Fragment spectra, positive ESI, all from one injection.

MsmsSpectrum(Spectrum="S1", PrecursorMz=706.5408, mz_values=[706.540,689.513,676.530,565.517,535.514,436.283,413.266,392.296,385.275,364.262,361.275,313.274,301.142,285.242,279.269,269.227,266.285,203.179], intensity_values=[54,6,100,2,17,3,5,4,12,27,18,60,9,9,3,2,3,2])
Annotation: Ion formula probably C38H77NO8P+. RT = 7.0 min.
Peak assignments: 285.242 C17H33O3+; 313.274 C19H37O3+; 361.275 C23H37O3+; 385.275 C25H37O3+; 413.266 C19H42O7P+; 676.530 C37H75NO7P+ loss of CH2O; 689.513 C38H74O8P+ loss of NH3; 706.540 precursor

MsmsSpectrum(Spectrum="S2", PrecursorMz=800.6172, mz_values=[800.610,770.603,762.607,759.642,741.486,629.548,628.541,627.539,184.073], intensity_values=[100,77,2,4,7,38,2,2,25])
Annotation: Likely formula C45H86NO8P ([M+H]+, ion C45H87NO8P+). Likely class: Glycerophospholipids. RT = 7.0 min.
Peak assignments: 184.073 C5H15NO4P+; 629.548 C41H73O4+; 770.603 C44H85NO7P+ loss of CH2O; 800.610 precursor

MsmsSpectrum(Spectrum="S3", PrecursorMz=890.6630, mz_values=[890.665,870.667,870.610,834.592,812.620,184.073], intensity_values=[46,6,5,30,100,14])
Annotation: Likely formula C52H92NO8P ([M+H]+, ion C52H93NO8P+). RT = 7.0 min.
Peak assignments: 184.073 C5H15NO4P+; 812.620 C46H87NO8P+ loss of C6H6; 890.665 precursor

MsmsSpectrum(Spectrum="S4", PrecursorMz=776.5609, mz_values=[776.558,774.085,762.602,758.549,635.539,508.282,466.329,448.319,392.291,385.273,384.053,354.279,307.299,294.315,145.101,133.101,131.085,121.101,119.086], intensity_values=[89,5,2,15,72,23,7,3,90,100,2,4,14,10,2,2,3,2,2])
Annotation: A weak lead: PE O-40:7, C45H78NO7P, [M+H]+. RT = 7.1 min.
Peak assignments: 294.315 C20H40N+; 307.299 C21H39O+; 354.279 C24H36NO+; 392.291 C20H43NO4P+; 508.282 C27H43NO6P+; 635.539 C43H71O3+; 758.549 C45H77NO6P+ loss of H2O; 776.558 precursor

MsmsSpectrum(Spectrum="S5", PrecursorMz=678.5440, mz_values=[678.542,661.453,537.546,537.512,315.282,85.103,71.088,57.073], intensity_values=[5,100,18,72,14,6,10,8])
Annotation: Ion formula probably C37H77NO7P+. RT = 7.1 min

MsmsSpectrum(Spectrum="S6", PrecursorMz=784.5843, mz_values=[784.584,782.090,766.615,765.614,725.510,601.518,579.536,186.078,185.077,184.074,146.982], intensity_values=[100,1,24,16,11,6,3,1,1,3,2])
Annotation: Ion formula probably C42H84NNaO8P+. This scan alone may not settle the call. RT = 7.1 min

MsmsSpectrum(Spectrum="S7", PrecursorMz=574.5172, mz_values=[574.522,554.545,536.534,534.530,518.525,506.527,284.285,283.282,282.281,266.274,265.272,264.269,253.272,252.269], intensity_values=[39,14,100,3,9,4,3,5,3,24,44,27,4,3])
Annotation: Composition C35H69NNaO3+; not identified further. This ion alone may not settle the call. Some main peaks are unassigned, so the spectrum may be mixed. RT = 7.1 min

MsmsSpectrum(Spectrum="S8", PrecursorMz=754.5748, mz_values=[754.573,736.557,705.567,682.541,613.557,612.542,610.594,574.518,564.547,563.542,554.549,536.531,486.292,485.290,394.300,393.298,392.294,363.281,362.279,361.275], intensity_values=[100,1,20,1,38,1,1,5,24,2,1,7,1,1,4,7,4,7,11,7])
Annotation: Ion formula probably C43H81NO7P+. Likely class: Glycerophospholipids. RT = 7.1 min.
Peak assignments: 361.275 C23H37O3+; 362.279 C23H38O3+•; 393.298 C24H41O4+; 574.518 C37H68NO3+; 613.557 C41H73O3+; 754.573 precursor

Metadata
Sample origin: Mus musculus
Run details: sex: male; method: QTOF positive mode; time: 1 year old; material: retinal tissue
Study: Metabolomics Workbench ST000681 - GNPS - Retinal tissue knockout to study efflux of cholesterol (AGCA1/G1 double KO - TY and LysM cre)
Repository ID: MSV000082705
